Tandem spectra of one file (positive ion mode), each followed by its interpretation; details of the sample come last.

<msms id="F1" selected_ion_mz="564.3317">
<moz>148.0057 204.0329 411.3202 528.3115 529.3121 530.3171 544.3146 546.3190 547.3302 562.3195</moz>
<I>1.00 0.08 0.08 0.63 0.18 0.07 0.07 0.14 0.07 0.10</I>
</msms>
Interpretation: C29H51NNaO6S+; most likely C29H51NO6S as [M+Na]+. No structure assigned. Retention 5.5 min.

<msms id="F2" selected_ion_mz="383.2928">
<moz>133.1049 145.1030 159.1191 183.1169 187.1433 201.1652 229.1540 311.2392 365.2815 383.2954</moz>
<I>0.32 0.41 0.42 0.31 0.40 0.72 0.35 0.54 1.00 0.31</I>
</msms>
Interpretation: Best ion formula, uncertain: C26H39O2+. Some main peaks are unassigned, so the spectrum may be mixed. Retention 5.5 min.

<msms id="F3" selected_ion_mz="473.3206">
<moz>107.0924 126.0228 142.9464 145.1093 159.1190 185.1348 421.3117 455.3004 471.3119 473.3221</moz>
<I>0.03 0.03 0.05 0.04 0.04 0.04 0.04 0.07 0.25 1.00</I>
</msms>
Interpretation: Not annotated. Retention 5.7 min.

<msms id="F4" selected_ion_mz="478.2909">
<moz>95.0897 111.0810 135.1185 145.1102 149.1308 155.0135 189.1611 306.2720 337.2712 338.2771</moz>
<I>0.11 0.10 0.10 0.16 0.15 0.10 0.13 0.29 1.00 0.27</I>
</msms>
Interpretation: Ion formula C23H45NO7P+; adduct and structure open. Retention 5.7 min.

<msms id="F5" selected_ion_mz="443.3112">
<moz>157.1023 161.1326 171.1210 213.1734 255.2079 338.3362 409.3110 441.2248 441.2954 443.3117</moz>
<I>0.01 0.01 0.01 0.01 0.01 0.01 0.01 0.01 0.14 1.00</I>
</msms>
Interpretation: Formula candidates: C23H43N2O6+ 0.27. Retention 5.8 min.

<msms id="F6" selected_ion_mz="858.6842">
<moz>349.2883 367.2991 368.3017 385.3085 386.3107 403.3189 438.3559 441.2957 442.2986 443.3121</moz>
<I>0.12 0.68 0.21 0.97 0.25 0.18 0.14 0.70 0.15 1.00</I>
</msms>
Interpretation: Best ion formula, uncertain: C52H92NO8+. This ion alone may not settle the call. Retention 5.8 min.

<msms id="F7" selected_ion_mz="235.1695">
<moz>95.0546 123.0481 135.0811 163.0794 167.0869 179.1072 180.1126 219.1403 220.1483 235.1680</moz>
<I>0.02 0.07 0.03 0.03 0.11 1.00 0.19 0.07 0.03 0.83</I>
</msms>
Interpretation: Formula candidates: C15H23O2+ 0.39. Neutral losses: C4H8 to 179.1072. Retention 6.0 min.

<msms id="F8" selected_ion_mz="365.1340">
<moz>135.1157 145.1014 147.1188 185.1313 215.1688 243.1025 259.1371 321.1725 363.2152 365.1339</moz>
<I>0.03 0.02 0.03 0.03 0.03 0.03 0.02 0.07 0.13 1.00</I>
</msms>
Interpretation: By mass alone: 145.1014 C11H13+. Retention 6.0 min.

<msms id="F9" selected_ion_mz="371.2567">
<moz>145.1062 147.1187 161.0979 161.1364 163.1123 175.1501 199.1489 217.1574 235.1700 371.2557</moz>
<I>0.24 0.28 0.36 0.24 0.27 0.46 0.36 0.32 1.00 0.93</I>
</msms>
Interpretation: No annotation. Retention 6.1 min.

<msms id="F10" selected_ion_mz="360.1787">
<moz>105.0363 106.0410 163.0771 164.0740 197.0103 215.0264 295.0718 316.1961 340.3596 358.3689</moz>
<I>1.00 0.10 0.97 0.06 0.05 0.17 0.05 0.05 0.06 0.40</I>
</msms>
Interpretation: Best ion formula, uncertain: C20H26NO5+. This ion alone may not settle the call. Some main peaks are unassigned, so the spectrum may be mixed. Retention 6.2 min.

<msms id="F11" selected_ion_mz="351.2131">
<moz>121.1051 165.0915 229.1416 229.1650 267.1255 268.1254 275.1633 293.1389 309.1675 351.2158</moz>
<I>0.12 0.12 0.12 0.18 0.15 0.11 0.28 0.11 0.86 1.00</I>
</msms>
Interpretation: Neutral losses: C3H6 to 309.1675. Retention 6.2 min.

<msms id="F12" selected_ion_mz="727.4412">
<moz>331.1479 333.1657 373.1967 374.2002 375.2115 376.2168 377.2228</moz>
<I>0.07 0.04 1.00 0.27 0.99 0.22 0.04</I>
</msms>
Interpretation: Best ion formula, uncertain: C40H64NaO10+. This scan alone may not settle the call. (p = 0.65). Retention 6.4 min.

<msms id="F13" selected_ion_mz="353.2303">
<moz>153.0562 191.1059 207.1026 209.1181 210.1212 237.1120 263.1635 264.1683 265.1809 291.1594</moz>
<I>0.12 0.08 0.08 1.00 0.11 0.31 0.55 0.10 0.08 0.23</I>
<annotation>"C8H9O3+" "" "C12H15O3+" "C12H17O3+" "" "C13H17O4+" "" "" "C16H25O3+" "C17H23O4+"</annotation>
</msms>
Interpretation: Best ion formula, uncertain: C20H33O5+. This scan alone may not settle the call. (p = 0.88). Retention 6.4 min.

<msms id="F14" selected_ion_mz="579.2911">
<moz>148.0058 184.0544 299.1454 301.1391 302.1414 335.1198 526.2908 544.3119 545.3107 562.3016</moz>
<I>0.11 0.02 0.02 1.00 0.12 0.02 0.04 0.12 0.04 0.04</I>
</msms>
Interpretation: Best ion formula, uncertain: C32H44NaO8+. This scan alone may not settle the call. Retention 6.4 min.

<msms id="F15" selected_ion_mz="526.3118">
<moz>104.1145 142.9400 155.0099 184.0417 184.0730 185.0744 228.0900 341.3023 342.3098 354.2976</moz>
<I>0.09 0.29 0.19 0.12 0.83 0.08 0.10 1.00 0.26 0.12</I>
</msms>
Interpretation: Best ion formula, uncertain: C24H49NO9P+. This scan alone may not settle the call. Retention 6.5 min.

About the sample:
Source given for the study: animalia
Acquired on: maXis
Preparation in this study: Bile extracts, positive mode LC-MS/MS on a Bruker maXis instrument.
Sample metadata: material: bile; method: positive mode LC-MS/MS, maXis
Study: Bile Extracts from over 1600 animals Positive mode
Keywords: Bile Acids, Animals, Bile Salts
